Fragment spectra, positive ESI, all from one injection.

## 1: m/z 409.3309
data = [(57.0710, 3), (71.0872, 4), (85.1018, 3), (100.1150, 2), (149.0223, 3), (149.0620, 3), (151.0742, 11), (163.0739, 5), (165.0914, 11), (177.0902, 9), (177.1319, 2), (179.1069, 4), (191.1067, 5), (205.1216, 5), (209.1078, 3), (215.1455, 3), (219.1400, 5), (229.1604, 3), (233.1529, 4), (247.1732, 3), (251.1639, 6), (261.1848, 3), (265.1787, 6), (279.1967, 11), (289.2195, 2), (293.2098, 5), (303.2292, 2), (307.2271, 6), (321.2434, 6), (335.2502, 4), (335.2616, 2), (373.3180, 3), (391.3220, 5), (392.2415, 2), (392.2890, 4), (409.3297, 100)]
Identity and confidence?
Neutral losses: H2O to 391.3220. Best ion formula, uncertain: C25H45O4+. This scan alone may not settle the call. Observed at 1.9 min.

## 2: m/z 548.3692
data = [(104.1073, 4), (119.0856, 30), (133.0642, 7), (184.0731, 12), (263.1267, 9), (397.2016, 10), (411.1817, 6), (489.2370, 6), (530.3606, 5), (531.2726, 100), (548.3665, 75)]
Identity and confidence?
Assigned ions: 263.1267 C15H19O4+, 184.0731 C5H15NO4P+, 119.0856 C9H11+. Ion formula C28H55NO7P+; adduct and structure open. Observed at 1.9 min.

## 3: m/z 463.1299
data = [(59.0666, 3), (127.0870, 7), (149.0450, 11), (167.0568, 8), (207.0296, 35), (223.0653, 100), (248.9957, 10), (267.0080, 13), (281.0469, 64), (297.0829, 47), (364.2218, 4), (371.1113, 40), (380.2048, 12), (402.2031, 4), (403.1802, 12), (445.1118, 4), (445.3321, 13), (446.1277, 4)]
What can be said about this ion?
Reads as siloxane background ion. Observed at 2.0 min.

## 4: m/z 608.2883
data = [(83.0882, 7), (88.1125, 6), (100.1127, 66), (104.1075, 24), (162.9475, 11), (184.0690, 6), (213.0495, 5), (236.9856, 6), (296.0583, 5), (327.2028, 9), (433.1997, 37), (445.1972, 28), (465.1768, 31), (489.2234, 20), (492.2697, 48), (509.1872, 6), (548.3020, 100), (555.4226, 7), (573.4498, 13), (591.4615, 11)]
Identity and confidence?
Small ions: 104.1075 C5H14NO+, 100.1127 C6H14N+, 88.1125 C5H14N+. No confident formula. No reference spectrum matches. Observed at 2.0 min.

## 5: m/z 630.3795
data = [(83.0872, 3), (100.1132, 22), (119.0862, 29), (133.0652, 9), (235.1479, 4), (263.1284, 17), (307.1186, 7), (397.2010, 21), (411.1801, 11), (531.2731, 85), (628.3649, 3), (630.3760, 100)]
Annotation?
Small ions: 119.0862 C9H11+. Formula candidates: C39H52NO6+ (score 0.12, explains 87%). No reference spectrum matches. Observed at 2.0 min.

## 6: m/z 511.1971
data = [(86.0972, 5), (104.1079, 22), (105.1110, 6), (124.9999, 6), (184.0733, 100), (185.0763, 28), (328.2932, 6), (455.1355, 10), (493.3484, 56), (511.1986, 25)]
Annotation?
Neutral losses: C4H8 to 455.1355. Small ions: 104.1079 C5H14NO+, 86.0972 C5H12N+. No confident formula. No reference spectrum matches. Observed at 2.0 min.

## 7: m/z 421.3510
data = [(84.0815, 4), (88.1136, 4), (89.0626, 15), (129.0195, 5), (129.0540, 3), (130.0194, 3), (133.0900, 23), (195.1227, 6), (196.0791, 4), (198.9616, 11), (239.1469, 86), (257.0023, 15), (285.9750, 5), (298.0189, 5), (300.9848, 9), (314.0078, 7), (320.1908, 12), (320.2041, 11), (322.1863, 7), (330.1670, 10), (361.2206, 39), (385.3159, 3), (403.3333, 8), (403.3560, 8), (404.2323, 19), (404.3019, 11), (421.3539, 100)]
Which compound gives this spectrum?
Best ion formula, uncertain: C23H49O6+. This scan alone may not settle the call. Observed at 2.0 min.

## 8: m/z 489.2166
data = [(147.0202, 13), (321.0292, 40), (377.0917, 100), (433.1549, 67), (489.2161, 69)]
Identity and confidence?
Neutral losses: C4H8 to 433.1549. Best ion formula, uncertain: C23H39O7P2+. Another ion of the same compound would help confirm this. Observed at 2.0 min.

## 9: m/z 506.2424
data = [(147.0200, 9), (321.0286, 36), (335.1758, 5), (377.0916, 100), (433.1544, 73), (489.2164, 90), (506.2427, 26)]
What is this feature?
Neutral losses: NH3 to 489.2164. Fragments: 489.2164 C23H39O7P2+, 433.1544 C19H31O7P2+, 377.0916 C15H23O7P2+, 321.0286 C11H15O7P2+, 147.0200 C5H8O3P+. C23H42NO7P2+; most likely C23H38O7P2 as [M+NH4]+. No structure assigned. Observed at 2.0 min.
Structure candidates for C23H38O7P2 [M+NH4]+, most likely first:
CC(C)(C)c1cc(C(C)(C)C)c(OP2OCC3(CO2)COP(=O)(O)OC3)c(C(C)(C)C)c1 (in silico) (0.18)
something else (0.82)

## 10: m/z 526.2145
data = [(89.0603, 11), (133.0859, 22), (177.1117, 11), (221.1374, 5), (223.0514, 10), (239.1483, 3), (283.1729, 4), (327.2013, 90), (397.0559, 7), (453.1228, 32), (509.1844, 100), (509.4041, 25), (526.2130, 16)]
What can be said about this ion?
Small ions: 89.0603 C4H9O2+. No confident formula. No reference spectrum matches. Observed at 2.1 min.

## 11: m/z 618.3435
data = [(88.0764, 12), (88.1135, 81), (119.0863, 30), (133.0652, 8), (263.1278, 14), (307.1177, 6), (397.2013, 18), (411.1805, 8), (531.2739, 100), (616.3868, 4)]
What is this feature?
Small ions: 119.0863 C9H11+, 88.0764 C4H10NO+. No confident formula. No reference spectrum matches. Observed at 2.1 min.

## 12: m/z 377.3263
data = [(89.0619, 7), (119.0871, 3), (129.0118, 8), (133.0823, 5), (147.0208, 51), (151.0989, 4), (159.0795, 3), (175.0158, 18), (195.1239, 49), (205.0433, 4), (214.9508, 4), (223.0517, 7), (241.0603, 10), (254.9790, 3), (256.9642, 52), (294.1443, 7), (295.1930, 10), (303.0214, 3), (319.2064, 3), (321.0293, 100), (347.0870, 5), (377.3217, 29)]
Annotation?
Best ion formula, uncertain: C21H45O5+. Observed at 2.1 min.

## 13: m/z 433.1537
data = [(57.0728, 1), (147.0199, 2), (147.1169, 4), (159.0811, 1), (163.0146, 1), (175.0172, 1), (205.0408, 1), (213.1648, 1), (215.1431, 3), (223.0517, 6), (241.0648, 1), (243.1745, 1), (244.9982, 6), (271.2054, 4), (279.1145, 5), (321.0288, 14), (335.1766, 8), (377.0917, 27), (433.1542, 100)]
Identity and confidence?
Neutral losses: C4H8 to 377.0917, H3PO4 to 335.1766. Small ions: 147.1169 C11H15+. Formula candidates: C24H27NaO4P+ (score 0.09, explains 97%). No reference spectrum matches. Observed at 2.1 min.

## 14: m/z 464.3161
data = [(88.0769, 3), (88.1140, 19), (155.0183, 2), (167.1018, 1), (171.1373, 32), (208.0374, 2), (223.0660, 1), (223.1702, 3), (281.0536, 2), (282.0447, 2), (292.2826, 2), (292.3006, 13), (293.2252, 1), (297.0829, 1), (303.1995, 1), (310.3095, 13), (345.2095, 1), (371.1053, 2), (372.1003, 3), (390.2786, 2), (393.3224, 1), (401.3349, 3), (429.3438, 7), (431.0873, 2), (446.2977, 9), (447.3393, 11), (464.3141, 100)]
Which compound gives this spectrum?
Main product ions: 310.3095 C20H40NO+, 292.3006 C20H38N+, 171.1373 C10H19O2+. A weak lead: LPE O-18:2, C23H46NO6P, [M+H]+. Observed at 2.1 min.

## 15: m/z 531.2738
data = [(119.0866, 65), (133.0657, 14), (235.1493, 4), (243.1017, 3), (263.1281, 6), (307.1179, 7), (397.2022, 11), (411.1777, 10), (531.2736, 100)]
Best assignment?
Best ion formula, uncertain: C33H39O6+. Another ion of the same compound would help confirm this. Observed at 2.1 min.

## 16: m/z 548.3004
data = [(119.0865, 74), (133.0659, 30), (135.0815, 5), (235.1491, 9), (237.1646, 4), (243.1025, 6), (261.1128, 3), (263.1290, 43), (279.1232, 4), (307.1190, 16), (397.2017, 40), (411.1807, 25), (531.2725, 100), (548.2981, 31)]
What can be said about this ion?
Neutral losses: NH3 to 531.2725. Main product ions: 531.2725 C33H39O6+, 263.1290 C15H19O4+, 119.0865 C9H11+. C33H42NO6+; most likely C33H38O6 as [M+NH4]+. No structure assigned. Observed at 2.1 min.

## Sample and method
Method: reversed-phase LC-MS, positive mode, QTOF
Run type: pooled QC
Data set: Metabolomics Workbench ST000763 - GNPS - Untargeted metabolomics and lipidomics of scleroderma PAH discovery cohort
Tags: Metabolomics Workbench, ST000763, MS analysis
